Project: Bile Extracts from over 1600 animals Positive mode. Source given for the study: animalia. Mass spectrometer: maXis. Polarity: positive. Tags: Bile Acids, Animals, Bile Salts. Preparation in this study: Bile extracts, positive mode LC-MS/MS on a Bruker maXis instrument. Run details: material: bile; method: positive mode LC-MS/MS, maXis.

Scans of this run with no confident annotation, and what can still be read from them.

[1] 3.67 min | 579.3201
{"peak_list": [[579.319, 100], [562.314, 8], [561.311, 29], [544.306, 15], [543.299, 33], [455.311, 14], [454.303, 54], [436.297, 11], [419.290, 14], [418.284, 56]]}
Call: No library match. Formula candidates: C29H47N4O6S+ (score 0.19, explains 89%). Neutral losses: H2O to 561.311, 2 H2O to 543.299.

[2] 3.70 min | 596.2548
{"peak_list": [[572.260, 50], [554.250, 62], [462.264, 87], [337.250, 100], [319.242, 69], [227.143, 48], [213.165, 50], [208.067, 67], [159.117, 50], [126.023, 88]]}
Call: Tentative composition C26H46NO10S2+. Class: Steroids and steroid derivatives. Confidence 0.85.
Peak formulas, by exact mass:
554.250: C24H44NO9S2+ loss of C2H2O
319.242: C24H31+
227.143: C16H19O+
213.165: C16H21+
159.117: C12H15+
126.023: C2H8NO3S+

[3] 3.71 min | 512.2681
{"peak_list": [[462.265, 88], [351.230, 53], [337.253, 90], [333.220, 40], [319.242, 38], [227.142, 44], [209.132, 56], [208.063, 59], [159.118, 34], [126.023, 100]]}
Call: Ion formula C26H42NO7S+; adduct and structure open. Class: Steroids and steroid derivatives. Confidence 0.95.
Peak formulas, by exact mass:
351.230: C24H31O2+ loss of C2H11NO5S
337.253: C24H33O+ loss of C2H9NO6S
333.220: C24H29O+ loss of C2H13NO6S
319.242: C24H31+ loss of C2H11NO7S
227.142: C16H19O+
209.132: C16H17+
208.063: C7H14NO4S+
159.118: C12H15+

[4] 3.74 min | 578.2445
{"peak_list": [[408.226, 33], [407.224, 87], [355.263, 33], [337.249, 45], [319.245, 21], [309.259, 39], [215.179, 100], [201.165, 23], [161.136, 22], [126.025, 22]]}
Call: C26H44NO9S2+; most likely C26H43NO9S2 as [M+H]+. No structure assigned. Class: Steroids and steroid derivatives. A better scan would help confirm this. Confidence 0.81.
Peak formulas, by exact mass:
407.224: C23H35O4S+ loss of C3H9NO5S
355.263: C24H35O2+
319.245: C21H35S+
309.259: C23H33+
215.179: C16H23+
201.165: C15H21+
161.136: C9H21S+
Possible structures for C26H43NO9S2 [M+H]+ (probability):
CC(CCC(=O)NCCS(=O)(=O)O)C1CCC2C3CCC4CC(OS(=O)(=O)O)CCC4(C)C3CC(=O)C12C (in silico) 0.12
other 0.88

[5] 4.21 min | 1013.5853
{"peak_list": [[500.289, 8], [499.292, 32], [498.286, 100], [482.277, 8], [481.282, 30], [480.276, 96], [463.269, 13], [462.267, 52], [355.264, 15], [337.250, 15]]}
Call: Tentative composition C52H89N2O13S2+. This ion alone may not settle the call. Confidence 0.66.

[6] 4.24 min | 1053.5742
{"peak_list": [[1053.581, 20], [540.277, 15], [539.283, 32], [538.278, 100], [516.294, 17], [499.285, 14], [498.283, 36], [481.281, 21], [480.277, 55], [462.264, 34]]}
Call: Ion formula C52H90N2NaO14S2+; adduct and structure open. Class: Steroids and steroid derivatives. Confidence 1.00.

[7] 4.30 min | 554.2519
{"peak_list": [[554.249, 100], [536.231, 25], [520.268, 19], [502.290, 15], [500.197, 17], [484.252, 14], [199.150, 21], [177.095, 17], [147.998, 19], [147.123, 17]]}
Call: Tentative composition C29H36N3O8+. A better scan would help confirm this.

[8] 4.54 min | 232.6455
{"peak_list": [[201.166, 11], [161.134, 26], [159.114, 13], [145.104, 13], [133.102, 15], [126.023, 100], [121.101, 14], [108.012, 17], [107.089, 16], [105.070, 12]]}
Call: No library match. No formula scored well.

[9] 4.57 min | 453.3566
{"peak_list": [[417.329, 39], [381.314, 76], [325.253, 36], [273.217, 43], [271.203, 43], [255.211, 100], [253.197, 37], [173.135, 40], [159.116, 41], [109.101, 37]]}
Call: Ion formula C27H49O5+; adduct and structure open. Some main peaks are unassigned, so the spectrum may be mixed.

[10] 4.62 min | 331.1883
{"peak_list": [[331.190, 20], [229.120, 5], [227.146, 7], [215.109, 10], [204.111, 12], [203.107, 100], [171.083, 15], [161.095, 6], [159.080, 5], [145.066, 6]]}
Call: C20H27O4+; most likely C20H26O4 as [M+H]+. No structure assigned. A better scan would help confirm this. Confidence 0.76.
Peak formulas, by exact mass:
331.190: C20H27O4+ (precursor)
203.107: C13H15O2+ loss of C7H12O2
161.095: C11H13O+ loss of C9H14O3
159.080: C11H11O+ loss of C9H16O3
145.066: C10H9O+ loss of C10H18O3

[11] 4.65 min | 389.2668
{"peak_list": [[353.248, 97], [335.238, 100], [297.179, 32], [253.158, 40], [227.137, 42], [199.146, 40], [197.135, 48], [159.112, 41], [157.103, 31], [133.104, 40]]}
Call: Ion formula C24H37O4+; adduct and structure open. Some main peaks are unassigned, so the spectrum may be mixed.

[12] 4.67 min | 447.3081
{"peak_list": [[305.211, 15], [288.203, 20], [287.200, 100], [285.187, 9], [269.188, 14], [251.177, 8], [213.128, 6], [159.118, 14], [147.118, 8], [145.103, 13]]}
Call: Tentative composition C27H43O5+. Class: Steroids and steroid derivatives. Confidence 0.86.
Peak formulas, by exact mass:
305.211: C19H29O3+ loss of C8H14O2
287.200: C19H27O2+ loss of C8H16O3
285.187: C19H25O2+ loss of C8H18O3
269.188: C19H25O+ loss of C8H18O4
213.128: C15H17O+
159.118: C12H15+
147.118: C11H15+

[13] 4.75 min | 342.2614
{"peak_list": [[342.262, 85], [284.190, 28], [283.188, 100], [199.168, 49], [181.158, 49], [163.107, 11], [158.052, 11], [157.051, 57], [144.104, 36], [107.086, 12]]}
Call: Tentative composition C19H36NO4+.

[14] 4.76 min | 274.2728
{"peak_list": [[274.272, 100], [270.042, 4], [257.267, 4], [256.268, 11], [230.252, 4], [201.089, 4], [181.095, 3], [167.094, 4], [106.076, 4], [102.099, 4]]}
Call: Tentative composition C16H36NO2+. A better scan would help confirm this.

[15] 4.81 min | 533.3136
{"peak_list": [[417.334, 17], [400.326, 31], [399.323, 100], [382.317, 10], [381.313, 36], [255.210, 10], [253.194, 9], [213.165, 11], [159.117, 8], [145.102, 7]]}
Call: Ion formula C27H49O8S+; adduct and structure open. Some main peaks are unassigned, so the spectrum may be mixed.

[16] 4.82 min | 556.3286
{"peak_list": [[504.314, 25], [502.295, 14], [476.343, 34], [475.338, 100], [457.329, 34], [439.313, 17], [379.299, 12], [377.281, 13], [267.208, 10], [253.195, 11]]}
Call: Ion formula C29H50NO7S+; adduct and structure open. A better scan would help confirm this.

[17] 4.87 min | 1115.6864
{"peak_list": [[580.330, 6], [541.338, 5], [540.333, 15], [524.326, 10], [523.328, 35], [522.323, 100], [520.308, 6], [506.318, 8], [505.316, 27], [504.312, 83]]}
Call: Ion formula C58H103N2O14S2+; adduct and structure open. Some main peaks are unassigned, so the spectrum may be mixed.

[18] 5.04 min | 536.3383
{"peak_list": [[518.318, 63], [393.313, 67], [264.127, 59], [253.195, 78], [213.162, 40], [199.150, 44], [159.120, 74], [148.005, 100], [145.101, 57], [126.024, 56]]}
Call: Tentative composition C30H50NO5S+. Confidence 0.80.
Peak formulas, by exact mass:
393.313: C28H41O+ loss of C2H9NO4S
264.127: C11H22NO4S+
253.195: C19H25+
199.150: C15H19+
159.120: C9H19S+
148.005: C4H6NO3S+
145.101: C11H13+

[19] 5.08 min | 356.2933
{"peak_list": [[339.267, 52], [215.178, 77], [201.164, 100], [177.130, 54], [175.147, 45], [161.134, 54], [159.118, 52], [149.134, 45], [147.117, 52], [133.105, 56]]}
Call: C24H38NO+; most likely C24H41NO3 as [M+H-2H2O]+. No structure assigned.

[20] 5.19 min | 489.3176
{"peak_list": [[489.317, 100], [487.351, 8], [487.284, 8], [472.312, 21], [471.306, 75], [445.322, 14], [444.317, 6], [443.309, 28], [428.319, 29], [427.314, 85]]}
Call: Ion formula C27H46NaO6+; adduct and structure open. A better scan would help confirm this.

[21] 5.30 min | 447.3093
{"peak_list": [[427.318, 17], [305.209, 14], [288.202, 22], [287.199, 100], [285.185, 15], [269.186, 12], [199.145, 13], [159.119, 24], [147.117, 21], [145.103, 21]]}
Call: Tentative composition C27H43O5+. A better scan would help confirm this. Confidence 0.76.
Peak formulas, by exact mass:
287.199: C19H27O2+ loss of C8H16O3
285.185: C19H25O2+ loss of C8H18O3
147.117: C11H15+

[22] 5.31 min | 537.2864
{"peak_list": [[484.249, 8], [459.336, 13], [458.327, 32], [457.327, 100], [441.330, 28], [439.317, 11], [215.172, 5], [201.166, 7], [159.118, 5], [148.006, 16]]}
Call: Tentative composition C27H46NaO7S+. Class: Steroids and steroid derivatives. Confidence 0.80.
Peak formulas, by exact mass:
457.327: C27H46NaO4+ loss of SO3
439.317: C27H44NaO3+ loss of H2O4S
201.166: C12H25S+
159.118: C12H15+

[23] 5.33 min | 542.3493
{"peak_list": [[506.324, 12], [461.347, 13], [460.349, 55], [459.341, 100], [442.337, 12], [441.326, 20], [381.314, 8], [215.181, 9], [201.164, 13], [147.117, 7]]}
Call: [M+H]+ of C29H51NO6S; best candidate, uncertain: 3alpha,7alpha-dihydroxy-5beta-cholestan-26-oyl taurine, CC(CCCC(C)C1CCC2C3C(O)CC4CC(O)CCC4(C)C3CCC12C)C(=O)NCCS(=O)(=O)O. Class: Steroids and steroid derivatives. Confidence 0.53.
Peak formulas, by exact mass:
460.349: C25H50NO4S+ loss of C4H2O2
442.337: C25H48NO3S+ loss of C4H4O3
381.314: C27H41O+ loss of C2H11NO5S
215.181: C16H23+
201.164: C15H21+
147.117: C11H15+
Possible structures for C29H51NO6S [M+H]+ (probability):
3alpha,7alpha-dihydroxy-5beta-cholestan-26-oyl taurine, CC(CCCC(C)C1CCC2C3C(O)CC4CC(O)CCC4(C)C3CCC12C)C(=O)NCCS(=O)(=O)O 0.53
other 0.47

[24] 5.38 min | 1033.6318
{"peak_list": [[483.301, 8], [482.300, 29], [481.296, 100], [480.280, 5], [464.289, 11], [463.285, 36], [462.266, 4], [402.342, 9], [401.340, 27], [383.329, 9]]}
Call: Tentative composition C54H97O14S2+. Class: Steroids and steroid derivatives. Confidence 0.83.
Peak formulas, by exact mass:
401.340: C27H45O2+
383.329: C27H43O+

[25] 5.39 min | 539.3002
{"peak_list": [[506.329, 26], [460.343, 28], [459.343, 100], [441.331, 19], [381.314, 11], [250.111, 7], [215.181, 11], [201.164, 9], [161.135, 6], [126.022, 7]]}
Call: Tentative composition C27H48NaO7S+. A better scan would help confirm this. Confidence 0.87.
Peak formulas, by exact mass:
459.343: C27H48NaO4+ loss of SO3
441.331: C27H46NaO3+ loss of H2O4S
381.314: C25H42NaO+ loss of C2H6O6S
215.181: C16H23+
201.164: C15H21+
161.135: C9H21S+

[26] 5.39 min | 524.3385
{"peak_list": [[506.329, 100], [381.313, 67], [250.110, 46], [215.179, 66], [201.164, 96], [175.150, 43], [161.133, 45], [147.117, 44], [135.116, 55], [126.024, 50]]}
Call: Tentatively 3alpha,7alpha-dihydroxy-5beta-cholestan-26-oyl taurine, CC(CCCC(C)C1CCC2C3C(O)CC4CC(O)CCC4(C)C3CCC12C)C(=O)NCCS(=O)(=O)O or a related isomer (C29H51NO6S, [M+H-H2O]+). Class: Steroids and steroid derivatives. Confidence 0.51.
Peak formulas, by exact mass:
506.329: C29H48NO4S+ loss of H2O
381.313: C27H41O+ loss of C2H9NO4S
250.110: C10H20NO4S+
215.179: C16H23+
201.164: C15H21+
175.150: C13H19+
161.133: C12H17+
147.117: C11H15+
135.116: C10H15+
Possible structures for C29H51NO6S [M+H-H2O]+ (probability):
3alpha,7alpha-dihydroxy-5beta-cholestan-26-oyl taurine, CC(CCCC(C)C1CCC2C3C(O)CC4CC(O)CCC4(C)C3CCC12C)C(=O)NCCS(=O)(=O)O 0.41
other 0.59

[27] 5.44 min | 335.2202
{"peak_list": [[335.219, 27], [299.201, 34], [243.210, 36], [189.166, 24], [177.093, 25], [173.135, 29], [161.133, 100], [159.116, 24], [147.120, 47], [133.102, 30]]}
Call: Ion formula C20H31O4+; adduct and structure open.

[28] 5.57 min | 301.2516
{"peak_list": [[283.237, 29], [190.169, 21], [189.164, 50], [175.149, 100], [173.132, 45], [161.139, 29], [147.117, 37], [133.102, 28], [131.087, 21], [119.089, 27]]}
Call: Ion formula C21H33O+; adduct and structure open.

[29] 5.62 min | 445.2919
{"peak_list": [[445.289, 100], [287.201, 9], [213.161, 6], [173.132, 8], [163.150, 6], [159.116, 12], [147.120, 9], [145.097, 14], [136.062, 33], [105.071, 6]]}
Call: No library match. No formula scored well. By mass alone: 145.097 C6H13N2O2+, 105.071 C8H9+.

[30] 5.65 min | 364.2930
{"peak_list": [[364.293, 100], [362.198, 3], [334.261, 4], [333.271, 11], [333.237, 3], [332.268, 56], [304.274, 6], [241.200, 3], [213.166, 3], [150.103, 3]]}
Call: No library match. No formula scored well. Neutral losses: CH4O to 332.268, C2H4O2 to 304.274.

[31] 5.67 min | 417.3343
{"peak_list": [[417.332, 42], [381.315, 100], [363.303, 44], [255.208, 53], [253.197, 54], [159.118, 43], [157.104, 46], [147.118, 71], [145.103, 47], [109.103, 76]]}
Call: Ion formula C27H45O3+; adduct and structure open. A better scan would help confirm this. Some main peaks are unassigned, so the spectrum may be mixed.

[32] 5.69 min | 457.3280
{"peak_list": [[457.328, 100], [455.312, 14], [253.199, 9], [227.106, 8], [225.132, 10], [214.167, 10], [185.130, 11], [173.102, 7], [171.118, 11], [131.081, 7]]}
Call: Tentative composition C29H45O4+. A better scan would help confirm this.

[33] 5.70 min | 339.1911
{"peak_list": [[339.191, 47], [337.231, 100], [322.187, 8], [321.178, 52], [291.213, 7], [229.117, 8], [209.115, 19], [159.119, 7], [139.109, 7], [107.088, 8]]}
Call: Tentative composition C20H28NaO3+. A better scan would help confirm this.

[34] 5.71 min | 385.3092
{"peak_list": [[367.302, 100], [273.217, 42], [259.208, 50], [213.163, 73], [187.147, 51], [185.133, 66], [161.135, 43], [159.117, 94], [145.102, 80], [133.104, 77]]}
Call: Ion formula C26H41O2+; adduct and structure open. A better scan would help confirm this. Confidence 0.92.
Peak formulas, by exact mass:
367.302: C26H39O+ loss of H2O
259.208: C18H27O+ loss of C8H14O
213.163: C16H21+ loss of C10H20O2
187.147: C14H19+ loss of C12H22O2
185.133: C14H17+
159.117: C12H15+
145.102: C11H13+
